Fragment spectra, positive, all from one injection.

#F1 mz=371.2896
57.0701 (rel. int. 39) (C4H9+)
71.0854 (rel. int. 14) (C5H11+)
74.0236 (rel. int. 20) (C2H4NO2+)
85.1011 (rel. int. 18) (C6H13+)
87.0552 (rel. int. 59) (C3H7N2O+)
88.0392 (rel. int. 37) (C3H6NO2+)
95.0854 (rel. int. 15) (C7H11+)
104.0704 (rel. int. 100) (C4H10NO2+)
109.1011 (rel. int. 10) (C8H13+)
116.0341 (rel. int. 11) (C4H6NO3+)
133.0606 (rel. int. 78) (C4H9N2O3+)
161.0917 (rel. int. 11) (C6H13N2O3+)
239.2366 (rel. int. 14) (C16H31O+)
354.2628 (rel. int. 45) (C20H36NO4+ loss of NH3)
[M+H]+ of C20H38N2O4; a weak lead is 4-amino-2-(hexadecanoylamino)-4-oxobutanoic acid, CCCCCCCCCCCCCCCC(=O)NC(CC(N)=O)C(=O)O or something close to it. Likely class: Carboxylic acids and derivatives. tR 7.9 min.

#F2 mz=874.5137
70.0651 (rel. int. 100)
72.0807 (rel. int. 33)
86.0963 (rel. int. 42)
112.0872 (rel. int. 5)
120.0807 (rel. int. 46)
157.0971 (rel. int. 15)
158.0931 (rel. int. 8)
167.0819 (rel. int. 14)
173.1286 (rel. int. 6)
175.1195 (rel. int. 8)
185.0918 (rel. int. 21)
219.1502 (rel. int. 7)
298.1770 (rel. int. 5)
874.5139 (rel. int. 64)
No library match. Formula: undetermined. By mass alone: 173.1286 C8H17N2O2+, 167.0819 C8H11N2O2+, 157.0971 C7H13N2O2+, 120.0807 C8H10N+, 112.0872 C5H10N3+, 86.0963 C5H12N+, 72.0807 C4H10N+, 70.0651 C4H8N+. Often a marker: 120.0807 (phenylalanine immonium), 86.0963 (leucine or isoleucine immonium), 70.0651 (proline immonium); isomers are possible. tR 4.1 min.

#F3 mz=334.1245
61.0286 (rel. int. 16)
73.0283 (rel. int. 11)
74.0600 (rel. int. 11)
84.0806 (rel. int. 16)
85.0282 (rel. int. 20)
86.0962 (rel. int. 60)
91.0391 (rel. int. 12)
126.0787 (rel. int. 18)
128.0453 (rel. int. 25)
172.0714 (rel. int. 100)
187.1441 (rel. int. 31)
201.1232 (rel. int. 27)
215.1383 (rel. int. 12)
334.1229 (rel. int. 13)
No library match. Ranked ion formulas (unconfirmed): C12H20N3O8+ (score 0.44, explains 100%); C13H24N3O3S2+ (score 0.12, explains 96%). Mass differences fit C6H10O5 to 172.0714. By mass alone: 172.0714 C6H10N3O3+, 91.0391 C3H7O3+, 86.0962 C5H12N+, 85.0282 C4H5O2+, 84.0806 C5H10N+, 74.0600 C3H8NO+, 73.0283 C3H5O2+, 61.0286 C2H5O2+. Often a marker: 86.0962 (leucine or isoleucine immonium), 84.0806 (lysine or pipecolate immonium); isomers are possible. tR 1.9 min.

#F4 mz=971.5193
71.0491 (rel. int. 30) (C4H7O+)
81.0699 (rel. int. 23) (C6H9+)
85.0284 (rel. int. 64) (C4H5O2+)
95.0854 (rel. int. 41) (C7H11+)
107.0854 (rel. int. 28) (C8H11+)
109.1011 (rel. int. 26) (C8H13+)
119.0855 (rel. int. 24) (C9H11+)
121.1010 (rel. int. 22) (C9H13+)
141.0181 (rel. int. 43) (C6H5O4+)
147.1167 (rel. int. 19) (C11H15+)
203.1797 (rel. int. 20) (C15H23+)
405.3523 (rel. int. 19) (C30H45+)
423.3621 (rel. int. 100) (C30H47O+)
469.3664 (rel. int. 19) (C31H49O3+)
Likely formula C49H78O19 ([M+H]+, ion C49H79O19+). tR 6.8 min.

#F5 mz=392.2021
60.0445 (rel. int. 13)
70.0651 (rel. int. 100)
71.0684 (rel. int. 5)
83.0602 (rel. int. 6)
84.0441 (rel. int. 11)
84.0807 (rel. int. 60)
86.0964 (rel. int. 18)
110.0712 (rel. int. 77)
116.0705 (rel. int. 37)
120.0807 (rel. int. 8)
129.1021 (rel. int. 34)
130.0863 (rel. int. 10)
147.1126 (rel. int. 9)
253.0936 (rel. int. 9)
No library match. Ranked ion formulas (unconfirmed): C16H30N3O8+ (score 0.60, explains 93%). If C16H30N3O8+: peaks explained: 147.1126 C6H15N2O2+, 130.0863 C6H12NO2+, 129.1021 C6H13N2O+, 120.0807 C8H10N+, 116.0705 C5H10NO2+, 110.0712 C5H8N3+, 86.0964 C5H12N+, 84.0807 C5H10N+, 84.0441 C4H6NO+, 83.0602 C4H7N2+, 70.0651 C4H8N+, 60.0445 C2H6NO+. tR 3.0 min.

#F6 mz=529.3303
105.0702 (rel. int. 17) (C8H9+)
107.0854 (rel. int. 12) (C8H11+)
109.1012 (rel. int. 14) (C8H13+)
119.0853 (rel. int. 12) (C9H11+)
122.0268 (rel. int. 46) (C3H8NO2S+)
133.1010 (rel. int. 17) (C10H13+)
159.1167 (rel. int. 16) (C12H15+)
213.1630 (rel. int. 13) (C16H21+)
319.2404 (rel. int. 20) (C16H35N2O2S+)
337.2527 (rel. int. 45)
355.2632 (rel. int. 16) (C24H35O2+)
372.2889 (rel. int. 29) (C24H38NO2+)
458.2712 (rel. int. 100) (C27H40NO3S+ loss of H9NO3)
476.2819 (rel. int. 58) (C27H42NO4S+ loss of 2 H2O + NH3)
Likely Cys-CA, CC(CCC(=O)NC(CS)C(=O)O)C1CCC2C3C(O)CC4CC(O)CCC4(C)C3CC(O)C12C or a close isomer (C27H45NO6S, [M+NH4]+). Likely class: Steroids and steroid derivatives. tR 6.2 min.
Possible structures for C27H45NO6S [M+NH4]+ (probability): Cys-CA, CC(CCC(=O)NC(CS)C(=O)O)C1CCC2C3C(O)CC4CC(O)CCC4(C)C3CC(O)C12C: 26%; Cys-aMCA, CC(CCC(=O)NC(CS)C(=O)O)C1CCC2C3C(O)C(O)C4CC(O)CCC4(C)C3CCC12C (in silico): 3%; other: 71%

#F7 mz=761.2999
127.0389 (rel. int. 5) (C6H7O3+)
224.1066 (rel. int. 9) (C15H14NO+)
225.1017 (rel. int. 9) (C14H13N2O+)
226.1099 (rel. int. 12) (C14H14N2O+•)
239.1161 (rel. int. 5)
241.1333 (rel. int. 52) (C15H17N2O+)
271.1427 (rel. int. 6)
297.1229 (rel. int. 8) (C17H17N2O3+)
298.1270 (rel. int. 6)
299.1387 (rel. int. 39) (C17H19N2O3+)
423.3615 (rel. int. 5)
457.1593 (rel. int. 7) (C23H25N2O8+)
475.1705 (rel. int. 100) (C23H27N2O9+)
584.2532 (rel. int. 6) (C37H34N3O4+)
Tentative composition C39H45N4O12+. A better scan would help confirm this. tR 6.4 min.
Possible structures for C39H44N4O12 [M+H]+ (probability): Bilirubin glucuronide, C=CC1=C(C)C(=Cc2[nH]c(Cc3[nH]c(C=C4NC(=O)C(C)=C4C=C)c(C)c3CCC(=O)O)c(CCC(=O)OC3OC(C(=O)O)C(O)C(O)C3O)c2C)NC1=O: 17%; mono(glucosyluronic acid)bilirubin, C=CC1=C(C)C(=Cc2[nH]c(Cc3[nH]c(C=C4NC(=O)C(C)=C4C=C)c(C)c3CCC(=O)OC3OC(C(=O)O)C(O)C(O)C3O)c(CCC(=O)O)c2C)NC1=O: 15%; C=CC1=C(C)C(=Cc2[nH]c(Cc3[nH]c(C=C4NC(=O)C(C)=C4C=C)c(C)c3CCC(=O)OC3C(O)C(O)OC(C(=O)O)C3O)c(CCC(=O)O)c2C)NC1=O: 4%; C=CC1=C(C)C(=Cc2[nH]c(Cc3[nH]c(C=C4NC(=O)C(C)=C4C=C)c(C)c3CCC(=O)O)c(CCC(=O)OC3C(O)C(O)OC(C(=O)O)C3O)c2C)NC1=O: 4%; C=CC1=C(C)C(=Cc2[nH]c(Cc3[nH]c(C=C4NC(=O)C(C)=C4C=C)c(C)c3CCC(=O)O)c(CCC(=O)OC3C(O)OC(C(=O)O)C(O)C3O)c2C)NC1=O: 3%; other: 57%

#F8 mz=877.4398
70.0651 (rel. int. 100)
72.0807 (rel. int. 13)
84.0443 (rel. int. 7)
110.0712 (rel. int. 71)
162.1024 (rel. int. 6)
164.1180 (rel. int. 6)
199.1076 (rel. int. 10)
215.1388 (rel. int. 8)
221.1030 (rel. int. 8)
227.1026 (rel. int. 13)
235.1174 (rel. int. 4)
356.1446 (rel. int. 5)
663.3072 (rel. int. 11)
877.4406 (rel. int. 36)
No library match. Formula: undetermined. By mass alone: 164.1180 C9H14N3+, 162.1024 C9H12N3+, 110.0712 C5H8N3+, 84.0443 C4H6NO+, 72.0807 C4H10N+, 70.0651 C4H8N+. Often a marker: 110.0712 (histidine immonium), 70.0651 (proline immonium); isomers are possible. tR 3.3 min.

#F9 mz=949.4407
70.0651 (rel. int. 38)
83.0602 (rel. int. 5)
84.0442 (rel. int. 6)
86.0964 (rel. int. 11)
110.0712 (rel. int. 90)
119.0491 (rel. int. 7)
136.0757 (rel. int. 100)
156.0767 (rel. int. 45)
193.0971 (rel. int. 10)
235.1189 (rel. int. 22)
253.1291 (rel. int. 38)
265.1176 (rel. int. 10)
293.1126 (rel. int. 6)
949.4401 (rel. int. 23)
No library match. Formula: undetermined. By mass alone: 156.0767 C6H10N3O2+, 136.0757 C8H10NO+, 110.0712 C5H8N3+, 86.0964 C5H12N+, 84.0442 C4H6NO+, 83.0602 C4H7N2+, 70.0651 C4H8N+. Often a marker: 136.0757 (tyrosine immonium), 110.0712 (histidine immonium), 70.0651 (proline immonium); isomers are possible. tR 3.7 min.

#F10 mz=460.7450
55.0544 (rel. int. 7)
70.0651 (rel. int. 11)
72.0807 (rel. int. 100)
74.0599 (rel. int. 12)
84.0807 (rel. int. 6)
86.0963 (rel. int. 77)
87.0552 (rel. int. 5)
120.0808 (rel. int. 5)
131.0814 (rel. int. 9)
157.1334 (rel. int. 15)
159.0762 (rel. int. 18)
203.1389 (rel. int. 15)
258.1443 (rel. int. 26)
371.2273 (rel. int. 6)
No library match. Formula: undetermined. By mass alone: 159.0762 C6H11N2O3+, 157.1334 C8H17N2O+, 131.0814 C5H11N2O2+, 86.0963 C5H12N+, 84.0807 C5H10N+, 74.0599 C3H8NO+, 72.0807 C4H10N+, 70.0651 C4H8N+, 55.0544 C4H7+. Often a marker: 86.0963 (leucine or isoleucine immonium); isomers are possible. tR 3.7 min.

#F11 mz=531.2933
81.0698 (rel. int. 38) (C6H9+)
85.0283 (rel. int. 39) (C4H5O2+)
93.0698 (rel. int. 34) (C7H9+)
95.0854 (rel. int. 33) (C7H11+)
105.0699 (rel. int. 42) (C8H9+)
107.0855 (rel. int. 32) (C8H11+)
119.0856 (rel. int. 32) (C9H11+)
141.0182 (rel. int. 37) (C6H5O4+)
159.1168 (rel. int. 45) (C12H15+)
337.2519 (rel. int. 62) (C24H33O+)
355.2622 (rel. int. 42) (C24H35O2+)
495.2733 (rel. int. 48) (C30H39O6+ loss of 2 H2O)
513.2842 (rel. int. 100) (C30H41O7+ loss of H2O)
531.2939 (rel. int. 33) (C30H43O8+ precursor)
Likely formula C30H46O10 ([M+H-2H2O]+, ion C30H43O8+). Likely class: Steroids and steroid derivatives. tR 5.1 min.

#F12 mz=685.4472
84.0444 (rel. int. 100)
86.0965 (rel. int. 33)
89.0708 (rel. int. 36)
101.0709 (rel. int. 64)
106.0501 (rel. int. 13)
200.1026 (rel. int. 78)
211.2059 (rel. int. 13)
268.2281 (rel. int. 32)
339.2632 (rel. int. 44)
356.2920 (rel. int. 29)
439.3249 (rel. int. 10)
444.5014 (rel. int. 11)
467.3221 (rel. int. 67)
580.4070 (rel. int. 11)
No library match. Formula: undetermined. By mass alone: 106.0501 C3H8NO3+, 101.0709 C4H9N2O+, 89.0708 C3H9N2O+, 86.0965 C5H12N+, 84.0444 C4H6NO+. Often a marker: 86.0965 (leucine or isoleucine immonium), 84.0444 (glutamate or glutamine fragment); isomers are possible. tR 7.1 min.

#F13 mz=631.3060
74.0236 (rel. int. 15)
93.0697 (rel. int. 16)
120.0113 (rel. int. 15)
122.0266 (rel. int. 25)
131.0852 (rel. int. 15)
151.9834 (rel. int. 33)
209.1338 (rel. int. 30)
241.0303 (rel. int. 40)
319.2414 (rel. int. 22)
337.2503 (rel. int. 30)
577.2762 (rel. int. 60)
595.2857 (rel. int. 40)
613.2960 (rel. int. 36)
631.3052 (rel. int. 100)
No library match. Formula: undetermined. Mass differences fit H2O to 613.2960, 2 H2O to 595.2857, 3 H2O to 577.2762. By mass alone: 131.0852 C10H11+, 93.0697 C7H9+, 74.0236 C2H4NO2+. tR 5.3 min.

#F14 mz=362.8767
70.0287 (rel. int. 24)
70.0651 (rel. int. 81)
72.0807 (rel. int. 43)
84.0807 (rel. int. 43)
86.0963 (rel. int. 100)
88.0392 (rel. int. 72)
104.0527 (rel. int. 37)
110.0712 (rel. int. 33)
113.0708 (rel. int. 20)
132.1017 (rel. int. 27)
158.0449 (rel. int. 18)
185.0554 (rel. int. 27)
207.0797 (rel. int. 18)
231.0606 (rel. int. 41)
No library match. Formula: undetermined. By mass alone: 158.0449 C6H8NO4+, 132.1017 C6H14NO2+, 113.0708 C5H9N2O+, 110.0712 C5H8N3+, 88.0392 C3H6NO2+, 86.0963 C5H12N+, 84.0807 C5H10N+, 72.0807 C4H10N+, 70.0651 C4H8N+, 70.0287 C3H4NO+. Often a marker: 110.0712 (histidine immonium), 86.0963 (leucine or isoleucine immonium), 84.0807 (lysine or pipecolate immonium); isomers are possible. tR 3.0 min.

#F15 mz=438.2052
60.0809 (rel. int. 15) (C3H10N+)
85.0283 (rel. int. 100) (C4H5O2+)
120.0807 (rel. int. 25) (C8H10N+)
123.0439 (rel. int. 57) (C7H7O2+)
163.0750 (rel. int. 6) (C10H11O2+)
277.1792 (rel. int. 14) (C17H25O3+)
379.2115 (rel. int. 6)
Tentative composition C21H32N3O5S+. tR 5.2 min.

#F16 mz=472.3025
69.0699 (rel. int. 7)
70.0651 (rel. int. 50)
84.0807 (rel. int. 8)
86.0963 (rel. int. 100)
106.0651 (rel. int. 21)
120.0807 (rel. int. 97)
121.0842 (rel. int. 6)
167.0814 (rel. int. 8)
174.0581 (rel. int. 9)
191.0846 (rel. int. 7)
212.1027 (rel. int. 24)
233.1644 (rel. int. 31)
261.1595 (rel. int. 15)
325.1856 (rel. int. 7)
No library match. Formula: undetermined. By mass alone: 167.0814 C8H11N2O2+, 120.0807 C8H10N+, 106.0651 C7H8N+, 86.0963 C5H12N+, 84.0807 C5H10N+, 70.0651 C4H8N+, 69.0699 C5H9+. Often a marker: 120.0807 (phenylalanine immonium), 86.0963 (leucine or isoleucine immonium), 70.0651 (proline immonium); isomers are possible. tR 4.5 min.

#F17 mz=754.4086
60.0445 (rel. int. 7) (C2H6NO+)
70.0651 (rel. int. 12) (C4H8N+)
84.0443 (rel. int. 11) (C4H6NO+)
86.0963 (rel. int. 20) (C5H12N+)
102.0549 (rel. int. 21) (C4H8NO2+)
110.0712 (rel. int. 100) (C5H8N3+)
145.0607 (rel. int. 11) (C5H9N2O3+)
152.0815 (rel. int. 7) (C7H10N3O+)
178.1339 (rel. int. 8) (C10H16N3+)
223.1549 (rel. int. 9) (C11H19N4O+)
251.1496 (rel. int. 9)
524.2449 (rel. int. 10) (C22H34N7O8+)
637.3301 (rel. int. 14)
754.4077 (rel. int. 42) (C33H56N9O11+ precursor)
Tentative composition C33H56N9O11+. tR 4.0 min.

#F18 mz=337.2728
55.0545 (rel. int. 34) (C4H7+)
57.0337 (rel. int. 9) (C3H5O+)
67.0542 (rel. int. 57) (C5H7+)
69.0699 (rel. int. 22) (C5H9+)
79.0542 (rel. int. 18) (C6H7+)
81.0698 (rel. int. 45) (C6H9+)
83.0854 (rel. int. 10) (C6H11+)
95.0855 (rel. int. 41) (C7H11+)
107.0853 (rel. int. 16) (C8H11+)
109.0609 (rel. int. 8)
123.1167 (rel. int. 8) (C9H15+)
219.7897 (rel. int. 8)
290.8775 (rel. int. 11)
337.2734 (rel. int. 100) (C21H37O3+ precursor)
Probably MG 18:2, C21H38O4, as [M+H-H2O]+. tR 7.4 min.

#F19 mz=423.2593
70.0650 (rel. int. 19) (C4H8N+)
84.0807 (rel. int. 52) (C5H10N+)
86.0963 (rel. int. 40) (C5H12N+)
110.0712 (rel. int. 16) (C5H8N3+)
119.0496 (rel. int. 9) (C8H7O+)
120.0806 (rel. int. 13) (C8H10N+)
129.1021 (rel. int. 26) (C6H13N2O+)
130.0863 (rel. int. 30) (C6H12NO2+)
136.0756 (rel. int. 100) (C8H10NO+)
147.1127 (rel. int. 46) (C6H15N2O2+)
249.1595 (rel. int. 21) (C14H21N2O2+)
260.1970 (rel. int. 7) (C12H26N3O3+)
277.1554 (rel. int. 7) (C15H21N2O3+)
423.2616 (rel. int. 62) (C21H35N4O5+ precursor)
[M+H]+ of C21H34N4O5; a weak lead is tyrosylisoleucyllysine, CCC(C)C(NC(=O)C(N)Cc1ccc(O)cc1)C(=O)NC(CCCCN)C(=O)O or something close to it. tR 1.3 min.
Possible structures for C21H34N4O5 [M+H]+ (probability): tyrosylleucyllysine, CC(C)CC(NC(=O)C(N)Cc1ccc(O)cc1)C(=O)NC(CCCCN)C(=O)O: 18%; tyrosylisoleucyllysine, CCC(C)C(NC(=O)C(N)Cc1ccc(O)cc1)C(=O)NC(CCCCN)C(=O)O: 4%; other: 78%

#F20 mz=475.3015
69.0698 (rel. int. 14) (C5H9+)
79.0541 (rel. int. 13) (C6H7+)
86.0963 (rel. int. 100) (C5H12N+)
93.0699 (rel. int. 26) (C7H9+)
95.0855 (rel. int. 12) (C7H11+)
107.0853 (rel. int. 13) (C8H11+)
132.1019 (rel. int. 49) (C6H14NO2+)
133.1014 (rel. int. 11) (C10H13+)
135.1164 (rel. int. 14) (C10H15+)
165.0903 (rel. int. 10) (C10H13O2+)
241.1330 (rel. int. 21) (C15H17N2O+)
299.1391 (rel. int. 53)
308.2214 (rel. int. 42) (C18H30NO3+)
326.2316 (rel. int. 61) (C18H32NO4+)
Likely formula C23H39NO8 ([M+NH4]+, ion C23H43N2O8+). Likely class: Carboxylic acids and derivatives. tR 5.4 min.
Possible structures for C23H39NO8 [M+NH4]+ (probability): CCC=CCC1C(CC(=O)NC(C(=O)O)C(C)CC)CCC1OC1OCC(O)C(O)C1O (in silico): 10%; other: 90%

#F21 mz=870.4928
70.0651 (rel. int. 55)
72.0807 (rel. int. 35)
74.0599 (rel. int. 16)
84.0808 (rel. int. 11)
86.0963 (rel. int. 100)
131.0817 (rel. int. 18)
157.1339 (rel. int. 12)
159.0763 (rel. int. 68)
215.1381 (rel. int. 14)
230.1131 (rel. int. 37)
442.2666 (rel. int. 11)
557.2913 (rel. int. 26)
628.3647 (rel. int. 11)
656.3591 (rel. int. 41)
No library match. Formula: undetermined. By mass alone: 159.0763 C6H11N2O3+, 157.1339 C8H17N2O+, 131.0817 C5H11N2O2+, 86.0963 C5H12N+, 84.0808 C5H10N+, 74.0599 C3H8NO+, 72.0807 C4H10N+, 70.0651 C4H8N+. Often a marker: 86.0963 (leucine or isoleucine immonium), 70.0651 (proline immonium); isomers are possible. tR 4.5 min.

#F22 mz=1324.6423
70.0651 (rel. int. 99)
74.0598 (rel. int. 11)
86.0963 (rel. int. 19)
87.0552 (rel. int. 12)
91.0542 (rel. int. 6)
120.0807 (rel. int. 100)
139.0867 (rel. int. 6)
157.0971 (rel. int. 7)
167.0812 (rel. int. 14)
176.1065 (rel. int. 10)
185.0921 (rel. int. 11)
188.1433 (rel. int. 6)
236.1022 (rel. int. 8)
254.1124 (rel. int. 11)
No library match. Formula: undetermined. By mass alone: 167.0812 C8H11N2O2+, 157.0971 C7H13N2O2+, 139.0867 C7H11N2O+, 120.0807 C8H10N+, 91.0542 C7H7+, 87.0552 C3H7N2O+, 86.0963 C5H12N+, 74.0598 C3H8NO+, 70.0651 C4H8N+. Often a marker: 120.0807 (phenylalanine immonium), 86.0963 (leucine or isoleucine immonium), 70.0651 (proline immonium); isomers are possible. tR 4.7 min.

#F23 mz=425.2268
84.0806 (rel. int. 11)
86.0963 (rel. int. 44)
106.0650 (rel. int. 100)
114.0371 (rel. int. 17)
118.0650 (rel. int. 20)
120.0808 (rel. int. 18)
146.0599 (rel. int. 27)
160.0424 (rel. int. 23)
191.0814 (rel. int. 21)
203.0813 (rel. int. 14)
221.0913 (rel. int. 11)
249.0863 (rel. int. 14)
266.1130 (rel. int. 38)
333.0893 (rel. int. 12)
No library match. Formula: undetermined. By mass alone: 120.0808 C8H10N+, 118.0650 C8H8N+, 106.0650 C7H8N+, 86.0963 C5H12N+, 84.0806 C5H10N+. Often a marker: 120.0808 (phenylalanine immonium), 86.0963 (leucine or isoleucine immonium); isomers are possible. tR 3.6 min.

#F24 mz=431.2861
69.0699 (rel. int. 5) (C5H9+)
70.0651 (rel. int. 34) (C4H8N+)
72.0807 (rel. int. 62) (C4H10N+)
74.0599 (rel. int. 8) (C3H8NO+)
86.0963 (rel. int. 100) (C5H12N+)
173.1284 (rel. int. 16) (C8H17N2O2+)
187.1439 (rel. int. 7) (C9H19N2O2+)
197.1283 (rel. int. 13) (C10H17N2O2+)
201.1231 (rel. int. 7) (C9H17N2O3+)
215.1384 (rel. int. 8) (C10H19N2O3+)
217.1544 (rel. int. 20) (C10H21N2O3+)
247.1097 (rel. int. 10)
255.0648 (rel. int. 25)
296.1966 (rel. int. 13) (C15H26N3O3+)
Tentative composition C20H39N4O6+. tR 4.0 min.

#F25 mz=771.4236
70.0651 (rel. int. 100) (C4H8N+)
72.0807 (rel. int. 40) (C4H10N+)
84.0806 (rel. int. 8) (C5H10N+)
86.0963 (rel. int. 41) (C5H12N+)
120.0808 (rel. int. 9) (C8H10N+)
166.0860 (rel. int. 12) (C9H12NO2+)
185.0552 (rel. int. 8) (C7H9N2O4+)
185.1648 (rel. int. 7) (C10H21N2O+)
229.1545 (rel. int. 29) (C11H21N2O3+)
242.0766 (rel. int. 10) (C9H12N3O5+)
337.1175 (rel. int. 18) (C19H17N2O4+)
338.1226 (rel. int. 13) (C16H20NO7+)
510.2223 (rel. int. 8)
543.2763 (rel. int. 20) (C23H39N6O9+)
Tentative composition C34H59N8O12+. tR 4.1 min.

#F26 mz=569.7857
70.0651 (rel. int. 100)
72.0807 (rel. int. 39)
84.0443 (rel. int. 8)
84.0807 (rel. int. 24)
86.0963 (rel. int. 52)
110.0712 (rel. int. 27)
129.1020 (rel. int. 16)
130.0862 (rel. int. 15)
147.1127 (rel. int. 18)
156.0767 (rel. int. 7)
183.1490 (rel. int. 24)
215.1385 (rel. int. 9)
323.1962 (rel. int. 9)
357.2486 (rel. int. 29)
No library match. Formula: undetermined. By mass alone: 156.0767 C6H10N3O2+, 147.1127 C6H15N2O2+, 130.0862 C6H12NO2+, 129.1020 C6H13N2O+, 110.0712 C5H8N3+, 86.0963 C5H12N+, 84.0807 C5H10N+, 84.0443 C4H6NO+, 72.0807 C4H10N+, 70.0651 C4H8N+. Often a marker: 110.0712 (histidine immonium), 86.0963 (leucine or isoleucine immonium), 84.0807 (lysine or pipecolate immonium); isomers are possible. tR 3.7 min.

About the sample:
Sample origin: Mus musculus
Mass spectrometer: Q Exactive
Study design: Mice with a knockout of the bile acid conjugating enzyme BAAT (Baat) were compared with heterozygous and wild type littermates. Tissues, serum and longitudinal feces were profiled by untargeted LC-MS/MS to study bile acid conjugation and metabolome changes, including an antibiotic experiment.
Extract: 70% methanol
Material: cecum
Data set: BAAT knockout mouse metabolome
